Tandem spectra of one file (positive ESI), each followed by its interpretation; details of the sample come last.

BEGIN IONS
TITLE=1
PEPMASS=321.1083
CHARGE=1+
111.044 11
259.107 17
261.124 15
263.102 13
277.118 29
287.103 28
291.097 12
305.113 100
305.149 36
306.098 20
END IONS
Ion formula probably C15H17N2O6+. This ion alone may not settle the call. Eluted at 1.3 min.

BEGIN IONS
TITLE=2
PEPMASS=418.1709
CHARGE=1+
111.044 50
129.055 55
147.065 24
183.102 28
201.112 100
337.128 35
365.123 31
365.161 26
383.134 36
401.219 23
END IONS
Ion C18H28NO10+, likely [M+NH4]+ of C18H24O10; structure open. Eluted at 4.9 min.
Peak assignments: 111.044: C6H7O2+ | 129.055: C6H9O3+ | 147.065: C6H11O4+ | 183.102: C10H15O3+ | 201.112: C10H17O4+ | 337.128: C17H21O7+ (loss of CH7NO3) | 365.123: C18H21O8+ (loss of 2 H2O + NH3) | 383.134: C18H23O9+ (loss of H2O + NH3)

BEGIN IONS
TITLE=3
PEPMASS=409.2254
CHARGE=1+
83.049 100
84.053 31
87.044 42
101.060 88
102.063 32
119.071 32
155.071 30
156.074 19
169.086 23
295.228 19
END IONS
Ion formula probably C18H34NO9+. The selected precursor is its M+1 isotope peak. Eluted at 8.4 min.

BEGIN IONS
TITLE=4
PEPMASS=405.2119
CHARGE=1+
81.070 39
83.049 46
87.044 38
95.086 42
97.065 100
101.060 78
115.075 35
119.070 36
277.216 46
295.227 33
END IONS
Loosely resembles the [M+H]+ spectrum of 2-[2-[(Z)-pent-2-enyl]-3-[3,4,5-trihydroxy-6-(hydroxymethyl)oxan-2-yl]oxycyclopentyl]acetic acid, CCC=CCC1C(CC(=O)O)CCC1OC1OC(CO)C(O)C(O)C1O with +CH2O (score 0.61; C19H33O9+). Formula candidates: C19H33O9+ (score 0.85, explains 96%). Top candidate: [M+H]+ of C19H32O9. Under C19H33O9+: fragments: 119.070 C5H11O3+, 115.075 C6H11O2+, 101.060 C5H9O2+, 97.065 C6H9O+, 95.086 C7H11+, 87.044 C4H7O2+, 83.049 C5H7O+, 81.070 C6H9+. Eluted at 9.2 min.

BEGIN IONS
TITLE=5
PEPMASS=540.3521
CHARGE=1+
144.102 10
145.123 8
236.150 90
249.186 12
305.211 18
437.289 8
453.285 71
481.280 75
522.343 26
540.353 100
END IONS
Ion formula probably C29H50NO8+. Eluted at 9.3 min.
Peak assignments: 144.102: C7H14NO2+ | 145.123: C8H17O2+ | 236.150: C10H22NO5+ | 249.186: C16H25O2+ | 305.211: C19H29O3+ | 437.289: C25H41O6+ | 453.285: C25H41O7+ (loss of C4H9NO) | 481.280: C26H41O8+ (loss of C3H9N) | 522.343: C29H48NO7+ (loss of H2O) | 540.353: C29H50NO8+ precursor

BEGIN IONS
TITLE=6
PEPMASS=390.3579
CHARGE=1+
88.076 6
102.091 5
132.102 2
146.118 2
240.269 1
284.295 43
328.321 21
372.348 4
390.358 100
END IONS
Tentatively CCCCCCCCCCCCCCN(CCOCCO)CCOCCO or a related isomer (C22H47NO4, [M+H]+). Eluted at 9.6 min.
Chance of each structure for C22H47NO4 [M+H]+: CCCCCCCCCCCCCCN(CCOCCO)CCOCCO: 0.52 | none of these: 0.48
Peak assignments: 88.076: C4H10NO+ | 102.091: C5H12NO+ | 132.102: C6H14NO2+ | 146.118: C7H16NO2+ | 284.295: C18H38NO+ | 328.321: C20H42NO2+ (loss of C2H6O2) | 372.348: C22H46NO3+ (loss of H2O) | 390.358: C22H48NO4+ precursor

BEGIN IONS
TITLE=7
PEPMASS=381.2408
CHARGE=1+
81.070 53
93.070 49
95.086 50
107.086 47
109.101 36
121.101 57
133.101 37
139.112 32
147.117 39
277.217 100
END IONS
Formula candidates: C18H38O6P+ (score 0.10, explains 100%). Small ions: 147.117 C11H15+, 139.112 C9H15O+, 133.101 C10H13+, 121.101 C9H13+, 109.101 C8H13+, 107.086 C8H11+, 95.086 C7H11+, 93.070 C7H9+, 81.070 C6H9+. Eluted at 9.9 min.

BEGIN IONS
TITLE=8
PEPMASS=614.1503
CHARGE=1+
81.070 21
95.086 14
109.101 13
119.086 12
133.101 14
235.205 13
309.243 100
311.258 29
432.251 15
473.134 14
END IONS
Small ions: 133.101 C10H13+, 119.086 C9H11+, 109.101 C8H13+, 95.086 C7H11+, 81.070 C6H9+. Eluted at 10.2 min.

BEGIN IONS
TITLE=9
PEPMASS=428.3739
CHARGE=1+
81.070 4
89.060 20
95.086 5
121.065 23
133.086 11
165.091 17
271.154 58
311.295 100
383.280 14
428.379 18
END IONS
Ion formula probably C25H50NO4+. Eluted at 10.5 min.
Peak assignments: 81.070: C6H9+ | 95.086: C7H11+ | 121.065: C8H9O+ | 165.091: C10H13O2+ | 311.295: C20H39O2+

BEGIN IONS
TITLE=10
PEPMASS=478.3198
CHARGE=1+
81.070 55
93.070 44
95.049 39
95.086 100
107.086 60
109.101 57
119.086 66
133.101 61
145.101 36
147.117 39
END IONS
Formula candidates: C24H48NO6S+ (score 0.60, explains 91%). Under C24H48NO6S+: main product ions: 147.117 C11H15+, 145.101 C11H13+, 133.101 C10H13+, 119.086 C9H11+, 109.101 C8H13+, 107.086 C8H11+, 95.086 C7H11+, 95.049 C6H7O+, 93.070 C7H9+, 81.070 C6H9+. Eluted at 10.6 min.

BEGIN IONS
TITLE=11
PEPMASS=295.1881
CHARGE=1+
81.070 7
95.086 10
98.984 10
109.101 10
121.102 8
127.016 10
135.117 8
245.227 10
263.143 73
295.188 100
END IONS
Composition C15H28NaO4+; not identified further. This ion alone may not settle the call. Eluted at 10.8 min.

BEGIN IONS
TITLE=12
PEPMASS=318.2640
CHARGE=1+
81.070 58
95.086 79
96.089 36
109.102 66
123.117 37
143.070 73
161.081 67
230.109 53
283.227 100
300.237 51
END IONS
Ion formula probably C17H36NO4+. Eluted at 10.8 min.
Peak assignments: 81.070: C6H9+ | 95.086: C7H11+ | 109.102: C8H13+ | 123.117: C9H15+ | 143.070: C7H11O3+ | 161.081: C7H13O4+ | 283.227: C17H31O3+ (loss of H2O + NH3)

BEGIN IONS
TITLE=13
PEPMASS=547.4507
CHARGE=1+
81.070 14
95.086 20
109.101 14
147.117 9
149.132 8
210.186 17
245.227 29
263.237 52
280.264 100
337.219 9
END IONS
Small ions: 149.132 C11H17+, 147.117 C11H15+, 109.101 C8H13+, 95.086 C7H11+, 81.070 C6H9+. Eluted at 11.5 min.

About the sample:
Source given for the study: environmental samples
Instrument: Q Exactive
Study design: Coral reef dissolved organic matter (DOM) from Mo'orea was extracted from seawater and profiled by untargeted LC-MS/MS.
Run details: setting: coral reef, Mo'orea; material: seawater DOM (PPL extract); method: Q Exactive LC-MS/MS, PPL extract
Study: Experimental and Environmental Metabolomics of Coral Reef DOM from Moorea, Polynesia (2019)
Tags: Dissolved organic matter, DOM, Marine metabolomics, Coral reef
